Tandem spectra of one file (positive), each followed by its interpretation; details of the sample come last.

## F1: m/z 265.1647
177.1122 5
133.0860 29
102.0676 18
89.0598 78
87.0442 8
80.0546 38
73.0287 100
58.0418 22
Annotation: [M+H]+ of C12H24O6; best candidate, uncertain: 18-Crown-6, C1COCCOCCOCCOCCOCCO1. Confidence 0.61. It comes off at 3.1 min.
Ranked candidates for C12H24O6 [M+H]+: 18-Crown-6, C1COCCOCCOCCOCCOCCO1 0.61 | not listed 0.39
Peaks: 177.1122 C8H17O4+ (loss of C4H8O2) | 133.0860 C6H13O3+ | 89.0598 C4H9O2+ | 87.0442 C4H7O2+ | 73.0287 C3H5O2+

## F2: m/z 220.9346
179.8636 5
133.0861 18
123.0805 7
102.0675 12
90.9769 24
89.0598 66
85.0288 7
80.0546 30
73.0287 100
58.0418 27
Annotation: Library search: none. No confident formula. It comes off at 3.1 min.

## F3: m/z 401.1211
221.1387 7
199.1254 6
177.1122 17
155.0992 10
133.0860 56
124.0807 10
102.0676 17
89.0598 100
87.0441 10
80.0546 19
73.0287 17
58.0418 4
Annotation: Likely formula C19H22O8 ([M+Na]+, ion C19H22NaO8+). This scan alone may not settle the call. Confidence 0.74. It comes off at 3.3 min.
Peaks: 177.1122 C8H17O4+ | 133.0860 C6H13O3+ | 89.0598 C4H9O2+ | 87.0441 C4H7O2+ | 73.0287 C3H5O2+

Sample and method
MS platform: Q Exactive
Preparation in this study: Extraction in 7:3 MeOH:water (bulk) or 9:1 ethanol:water (swabs), Oasis HLB SPE, Vanquish UHPLC Kinetex C18, Q Exactive positive-mode DDA.
Run type: pooled QC
Method: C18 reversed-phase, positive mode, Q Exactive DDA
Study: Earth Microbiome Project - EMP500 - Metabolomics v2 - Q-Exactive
